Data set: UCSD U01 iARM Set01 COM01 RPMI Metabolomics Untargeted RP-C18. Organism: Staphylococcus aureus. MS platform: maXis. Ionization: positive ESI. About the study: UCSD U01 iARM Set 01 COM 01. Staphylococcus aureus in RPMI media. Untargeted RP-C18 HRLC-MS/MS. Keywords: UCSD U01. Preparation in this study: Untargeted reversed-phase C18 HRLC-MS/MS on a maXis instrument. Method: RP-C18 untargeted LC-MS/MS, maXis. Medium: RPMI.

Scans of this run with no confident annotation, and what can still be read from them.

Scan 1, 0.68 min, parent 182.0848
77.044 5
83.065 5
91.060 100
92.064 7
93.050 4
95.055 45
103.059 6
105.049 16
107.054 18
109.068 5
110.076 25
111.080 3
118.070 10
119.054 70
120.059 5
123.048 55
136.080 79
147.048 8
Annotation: Neutral losses: CH2O2 to 136.080, C2H5NO2 to 107.054.

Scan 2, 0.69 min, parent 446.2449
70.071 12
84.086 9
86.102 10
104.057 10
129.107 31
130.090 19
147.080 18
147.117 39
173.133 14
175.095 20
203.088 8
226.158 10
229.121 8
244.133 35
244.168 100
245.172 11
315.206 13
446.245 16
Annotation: Ion C19H36N5O5S+, likely [M+H]+ of C19H35N5O5S; structure open. Class: Polypeptides. This scan alone may not settle the call. Confidence 0.82.
Peak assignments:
- 446.245 precursor
- 244.133 C15H18NO2+
- 226.158 C16H20N+
- 173.133 C13H17+
- 147.117 C11H15+
- 147.080 C10H11O+
Candidates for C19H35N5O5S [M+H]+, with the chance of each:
- CSCCC(N)C(=O)NC(C)C(=O)N1CCCC1C(=O)NC(CCCCN)C(=O)O (in silico): 0.17
- something else: 0.83

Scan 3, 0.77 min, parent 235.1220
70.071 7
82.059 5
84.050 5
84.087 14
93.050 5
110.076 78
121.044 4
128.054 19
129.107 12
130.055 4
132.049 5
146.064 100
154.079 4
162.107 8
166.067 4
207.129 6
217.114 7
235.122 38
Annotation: Best ion formula, uncertain: C11H15N4O2+. The call may need more than this one scan. Much of the strong signal is not assigned to this ion.

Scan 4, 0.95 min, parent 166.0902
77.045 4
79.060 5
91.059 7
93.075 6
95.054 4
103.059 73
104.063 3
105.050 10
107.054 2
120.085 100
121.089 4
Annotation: Neutral losses: CH2O2 to 120.085. Ranked ion formulas (unconfirmed): C6H16NO2S+ 0.77. If right, neutral C6H15NO2S, [M+H]+. If C6H16NO2S+: fragments: 120.085 C5H14NS+, 103.059 C5H11S+, 91.059 C4H11S+.

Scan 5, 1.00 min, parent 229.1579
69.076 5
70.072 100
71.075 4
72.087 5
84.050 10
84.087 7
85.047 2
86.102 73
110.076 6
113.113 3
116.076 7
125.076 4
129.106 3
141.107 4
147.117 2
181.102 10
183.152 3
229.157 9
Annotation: Best ion formula, uncertain: C11H21N2O3+. The call may need more than this one scan. Much of the strong signal is not assigned to this ion.

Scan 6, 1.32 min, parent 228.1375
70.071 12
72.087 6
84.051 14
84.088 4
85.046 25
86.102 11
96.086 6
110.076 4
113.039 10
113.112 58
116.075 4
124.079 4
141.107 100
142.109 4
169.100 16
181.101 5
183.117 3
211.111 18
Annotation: Best ion formula, uncertain: C10H18N3O3+. The call may need more than this one scan. Much of the strong signal is not assigned to this ion.

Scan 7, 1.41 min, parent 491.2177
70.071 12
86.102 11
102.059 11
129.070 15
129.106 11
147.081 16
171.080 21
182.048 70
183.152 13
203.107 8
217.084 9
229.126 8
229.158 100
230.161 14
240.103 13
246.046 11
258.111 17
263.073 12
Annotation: Best ion formula, uncertain: C21H32N4NaO8+. This ion alone may not settle the call. Confidence 0.50.
Peak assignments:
- 240.103 C15H14NO2+
- 229.126 C7H18N4NaO3+
- 147.081 C10H11O+
- 129.070 C10H9+

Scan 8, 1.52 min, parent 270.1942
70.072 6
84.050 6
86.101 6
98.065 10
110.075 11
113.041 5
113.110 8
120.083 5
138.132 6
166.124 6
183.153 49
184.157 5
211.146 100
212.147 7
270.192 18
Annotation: Ion C12H24N5O2+, likely [M+H]+ of C12H23N5O2; structure open. Class: Carboxylic acids and derivatives. This scan alone may not settle the call. Confidence 0.80.
Peak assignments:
- 270.192 precursor
- 211.146 C11H19N2O2+ (loss of CH5N3)
- 166.124 C10H16NO+
Candidates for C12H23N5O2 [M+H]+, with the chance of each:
- cyclo(L-Leu-Arg), CC(C)CC1NC(=O)C(CCCNC(=N)N)NC1=O: 0.29
- CCC(C)C1NC(=O)C(CCCNC(=N)N)NC1=O (in silico): 0.06
- something else: 0.65
